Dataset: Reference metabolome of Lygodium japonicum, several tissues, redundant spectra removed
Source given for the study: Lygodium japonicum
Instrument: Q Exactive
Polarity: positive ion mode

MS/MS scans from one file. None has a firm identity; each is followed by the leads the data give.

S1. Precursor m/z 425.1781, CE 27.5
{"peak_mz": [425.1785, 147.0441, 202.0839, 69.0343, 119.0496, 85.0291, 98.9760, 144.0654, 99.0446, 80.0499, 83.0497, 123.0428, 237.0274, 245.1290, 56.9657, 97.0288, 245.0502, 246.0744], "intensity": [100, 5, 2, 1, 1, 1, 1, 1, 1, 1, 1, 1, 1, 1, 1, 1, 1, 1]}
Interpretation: Low-mass fragments fit 144.0654 C6H10NO3+, 99.0446 C5H7O2+, 97.0288 C5H5O2+, 85.0291 C4H5O2+, 83.0497 C5H7O+, 80.0499 C5H6N+.

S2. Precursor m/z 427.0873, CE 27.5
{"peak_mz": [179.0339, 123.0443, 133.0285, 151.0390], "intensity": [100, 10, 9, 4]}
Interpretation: [M+H]+ of C18H18O12; a weak lead is O=C(O)CC(=O)OCC1OC(Oc2cc3ccc(=O)oc3cc2O)C(O)C(O)C1O or something close to it. Likely class: Coumarins and derivatives.
Assigned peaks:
179.0339 = C9H7O4+
151.0390 = C8H7O3+
133.0285 = C8H5O2+
123.0443 = C7H7O2+
Candidates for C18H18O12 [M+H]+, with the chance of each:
O=C(O)CC(=O)OCC1OC(Oc2cc3ccc(=O)oc3cc2O)C(O)C(O)C1O, p=16%
O=C(O)CC(=O)OCC1OC(Oc2c(O)ccc3ccc(=O)oc23)C(O)C(O)C1O (in silico), p=6%
O=C(O)CC(=O)OCC1OC(Oc2ccc3ccc(=O)oc3c2O)C(O)C(O)C1O (in silico), p=6%
not listed, p=72%

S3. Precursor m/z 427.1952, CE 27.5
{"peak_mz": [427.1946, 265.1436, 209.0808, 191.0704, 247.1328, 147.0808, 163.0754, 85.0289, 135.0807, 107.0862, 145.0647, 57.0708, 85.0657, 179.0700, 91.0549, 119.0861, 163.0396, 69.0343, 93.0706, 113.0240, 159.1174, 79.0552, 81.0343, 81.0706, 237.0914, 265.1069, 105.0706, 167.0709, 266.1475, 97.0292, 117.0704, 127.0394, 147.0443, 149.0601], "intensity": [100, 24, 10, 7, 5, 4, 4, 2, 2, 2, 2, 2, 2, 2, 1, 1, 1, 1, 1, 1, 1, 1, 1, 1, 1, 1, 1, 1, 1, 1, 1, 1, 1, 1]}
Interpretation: Mass differences fit C6H10O5 to 265.1436, C6H12O6 to 247.1328. Low-mass fragments fit 159.1174 C12H15+, 145.0647 C10H9O+, 135.0807 C9H11O+, 119.0861 C9H11+, 113.0240 C5H5O3+, 107.0862 C8H11+, 93.0706 C7H9+, 91.0549 C7H7+, 85.0289 C4H5O2+, 81.0706 C6H9+. Formula candidates: C21H31O9+ (score 0.21, explains 85%).

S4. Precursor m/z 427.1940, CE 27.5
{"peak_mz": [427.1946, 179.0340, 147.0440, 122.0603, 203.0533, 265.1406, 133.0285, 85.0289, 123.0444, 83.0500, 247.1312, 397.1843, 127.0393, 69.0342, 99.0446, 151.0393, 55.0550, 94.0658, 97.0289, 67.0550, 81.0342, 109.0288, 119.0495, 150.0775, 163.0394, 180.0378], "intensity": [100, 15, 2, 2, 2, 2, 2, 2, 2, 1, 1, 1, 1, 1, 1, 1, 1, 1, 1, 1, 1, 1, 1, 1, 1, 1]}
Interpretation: Mass differences fit C6H10O5 to 265.1406. Low-mass fragments fit 127.0393 C6H7O3+, 123.0444 C7H7O2+, 122.0603 C7H8NO+, 99.0446 C5H7O2+, 97.0289 C5H5O2+, 94.0658 C6H8N+, 85.0289 C4H5O2+, 69.0342 C4H5O+.

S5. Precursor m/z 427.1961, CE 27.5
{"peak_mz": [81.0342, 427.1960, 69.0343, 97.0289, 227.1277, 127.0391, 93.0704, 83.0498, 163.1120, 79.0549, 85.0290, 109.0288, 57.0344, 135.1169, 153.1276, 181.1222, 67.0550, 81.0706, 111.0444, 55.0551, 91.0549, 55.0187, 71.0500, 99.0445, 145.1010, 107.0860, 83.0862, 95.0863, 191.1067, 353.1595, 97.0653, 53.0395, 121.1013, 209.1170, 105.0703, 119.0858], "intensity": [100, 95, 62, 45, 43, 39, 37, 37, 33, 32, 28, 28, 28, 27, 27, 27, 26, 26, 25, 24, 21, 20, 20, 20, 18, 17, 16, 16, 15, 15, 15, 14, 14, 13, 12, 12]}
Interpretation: Best ion formula, uncertain: C21H31O9+.
Assigned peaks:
427.1960 = C21H31O9+ (precursor)
353.1595 = C18H25O7+
227.1277 = C12H19O4+
209.1170 = C12H17O3+
191.1067 = C12H15O2+
181.1222 = C11H17O2+
163.1120 = C11H15O+
153.1276 = C10H17O+
145.1010 = C11H13+
135.1169 = C10H15+
127.0391 = C6H7O3+
121.1013 = C9H13+
119.0858 = C9H11+
111.0444 = C6H7O2+
109.0288 = C6H5O2+
107.0860 = C8H11+
105.0703 = C8H9+
99.0445 = C5H7O2+
97.0653 = C6H9O+
97.0289 = C5H5O2+
95.0863 = C7H11+
93.0704 = C7H9+
91.0549 = C7H7+
85.0290 = C4H5O2+
83.0862 = C6H11+
83.0498 = C5H7O+
81.0706 = C6H9+
81.0342 = C5H5O+
79.0549 = C6H7+
71.0500 = C4H7O+
69.0343 = C4H5O+
67.0550 = C5H7+
57.0344 = C3H5O+
55.0551 = C4H7+
55.0187 = C3H3O+
53.0395 = C4H5+

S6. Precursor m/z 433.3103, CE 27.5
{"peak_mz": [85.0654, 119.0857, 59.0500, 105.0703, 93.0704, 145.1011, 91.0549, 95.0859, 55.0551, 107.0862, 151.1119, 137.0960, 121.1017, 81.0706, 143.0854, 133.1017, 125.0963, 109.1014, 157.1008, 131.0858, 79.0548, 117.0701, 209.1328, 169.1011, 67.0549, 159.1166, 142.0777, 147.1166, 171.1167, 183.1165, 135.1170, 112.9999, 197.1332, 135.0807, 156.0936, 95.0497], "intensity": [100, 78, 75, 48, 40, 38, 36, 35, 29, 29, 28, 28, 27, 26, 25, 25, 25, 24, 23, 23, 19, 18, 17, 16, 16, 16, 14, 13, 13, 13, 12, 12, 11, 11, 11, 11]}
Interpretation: Best ion formula, uncertain: C30H41O2+. Likely class: Prenol lipids.
Assigned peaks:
209.1328 = C16H17+
197.1332 = C15H17+
183.1165 = C14H15+
171.1167 = C13H15+
169.1011 = C13H13+
159.1166 = C12H15+
157.1008 = C12H13+
156.0936 = C12H12+•
151.1119 = C10H15O+
147.1166 = C11H15+
145.1011 = C11H13+
143.0854 = C11H11+
142.0777 = C11H10+•
137.0960 = C9H13O+
135.1170 = C10H15+
135.0807 = C9H11O+
133.1017 = C10H13+
131.0858 = C10H11+
125.0963 = C8H13O+
121.1017 = C9H13+
119.0857 = C9H11+
117.0701 = C9H9+
109.1014 = C8H13+
107.0862 = C8H11+
105.0703 = C8H9+
95.0859 = C7H11+
95.0497 = C6H7O+
93.0704 = C7H9+
91.0549 = C7H7+
85.0654 = C5H9O+
81.0706 = C6H9+
79.0548 = C6H7+
67.0549 = C5H7+
59.0500 = C3H7O+
55.0551 = C4H7+
Candidates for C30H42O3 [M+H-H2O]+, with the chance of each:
CC(C=CC=C(C)C=CC1=C(C)CC(O)CC1(C)C)=CC=CC=C(C)C=CC(=O)C(C)(C)O, p=6%
CC(C=CC=C(C)C=CC12OC1(C)CC(O)CC2(C)C)=CC=CC=C(C)C=CC=C(C)CO (in silico), p=5%
not listed, p=89%

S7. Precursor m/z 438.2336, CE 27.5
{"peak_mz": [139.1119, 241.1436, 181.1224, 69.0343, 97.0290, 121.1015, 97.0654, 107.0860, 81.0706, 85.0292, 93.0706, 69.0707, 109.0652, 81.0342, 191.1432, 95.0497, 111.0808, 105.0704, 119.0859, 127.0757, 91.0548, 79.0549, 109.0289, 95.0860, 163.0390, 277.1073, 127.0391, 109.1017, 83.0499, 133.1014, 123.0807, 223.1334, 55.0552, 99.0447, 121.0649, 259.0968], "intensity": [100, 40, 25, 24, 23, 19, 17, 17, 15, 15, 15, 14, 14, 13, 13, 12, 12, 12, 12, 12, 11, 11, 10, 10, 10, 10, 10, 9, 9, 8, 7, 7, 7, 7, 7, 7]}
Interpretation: Formula candidates: C19H36NO10+ (score 0.78, explains 86%). If right, neutral C19H32O10, [M+NH4]+. Under C19H36NO10+: fragments: 241.1436 C13H21O4+, 223.1334 C13H19O3+, 191.1432 C13H19O+, 181.1224 C11H17O2+, 163.0390 C9H7O3+, 139.1119 C9H15O+, 133.1014 C10H13+, 127.0757 C7H11O2+, 127.0391 C6H7O3+, 123.0807 C8H11O+, 121.1015 C9H13+, 121.0649 C8H9O+, 119.0859 C9H11+, 111.0808 C7H11O+, 109.1017 C8H13+, 109.0652 C7H9O+, 109.0289 C6H5O2+, 107.0860 C8H11+, 105.0704 C8H9+, 99.0447 C5H7O2+, 97.0654 C6H9O+, 97.0290 C5H5O2+, 95.0860 C7H11+, 95.0497 C6H7O+, 93.0706 C7H9+, 91.0548 C7H7+, 85.0292 C4H5O2+, 83.0499 C5H7O+, 81.0706 C6H9+, 81.0342 C5H5O+, 79.0549 C6H7+, 69.0707 C5H9+, 69.0343 C4H5O+, 55.0552 C4H7+. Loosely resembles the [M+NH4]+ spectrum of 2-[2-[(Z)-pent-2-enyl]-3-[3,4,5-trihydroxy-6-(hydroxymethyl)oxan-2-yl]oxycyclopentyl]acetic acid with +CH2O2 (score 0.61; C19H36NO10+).

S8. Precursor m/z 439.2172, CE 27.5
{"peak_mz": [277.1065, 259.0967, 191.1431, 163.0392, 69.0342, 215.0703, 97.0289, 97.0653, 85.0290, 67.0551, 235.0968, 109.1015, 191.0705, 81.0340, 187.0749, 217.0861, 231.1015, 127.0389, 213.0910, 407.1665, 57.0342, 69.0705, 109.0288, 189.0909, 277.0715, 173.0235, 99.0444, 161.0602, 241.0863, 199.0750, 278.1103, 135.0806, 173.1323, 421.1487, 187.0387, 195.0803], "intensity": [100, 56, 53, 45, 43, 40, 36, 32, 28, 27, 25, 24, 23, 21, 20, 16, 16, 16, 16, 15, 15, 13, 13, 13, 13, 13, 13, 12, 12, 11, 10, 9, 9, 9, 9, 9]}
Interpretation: Low-mass fragments fit 173.1323 C13H17+, 135.0806 C9H11O+, 127.0389 C6H7O3+, 109.1015 C8H13+, 109.0288 C6H5O2+, 99.0444 C5H7O2+, 97.0653 C6H9O+, 97.0289 C5H5O2+, 85.0290 C4H5O2+, 81.0340 C5H5O+, 69.0705 C5H9+, 69.0342 C4H5O+.
